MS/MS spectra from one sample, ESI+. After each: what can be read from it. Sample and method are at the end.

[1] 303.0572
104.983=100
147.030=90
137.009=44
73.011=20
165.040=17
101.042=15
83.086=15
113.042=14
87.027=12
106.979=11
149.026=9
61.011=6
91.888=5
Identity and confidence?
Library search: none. Candidate ion formulas, none certain: C9H19O7S2+ (74% of fragment height). Small ions: 165.040 C6H5N4O2+, 83.086 C6H11+. Retention 388 s.

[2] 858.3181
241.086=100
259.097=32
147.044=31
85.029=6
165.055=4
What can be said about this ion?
Ion C42H52NO18+, likely [2M+NH4]+ of C21H24O9; structure open. This ion alone may not settle the call. Retention 398 s.
Assigned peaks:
  85.029 C4H5O2+
  147.044 C9H7O2+
  165.055 C9H9O3+
  241.086 C15H13O3+
  259.097 C15H15O4+

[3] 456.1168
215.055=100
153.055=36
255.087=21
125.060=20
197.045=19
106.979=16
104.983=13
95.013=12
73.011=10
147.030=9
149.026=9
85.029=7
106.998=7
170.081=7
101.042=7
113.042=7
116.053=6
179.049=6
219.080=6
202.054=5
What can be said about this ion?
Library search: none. No confident formula. Small ions: 170.081 C8H12NO3+, 153.055 C8H9O3+, 125.060 C7H9O2+, 95.013 C5H3O2+, 85.029 C4H5O2+. Retention 399 s.

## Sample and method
Instrument: Q Exactive
Sample metadata: material: Onions; method: reverse phase C18, positive ESI, Q Exactive; extract: methanol-water 1:1
Data set: Burger ingredients common human diet
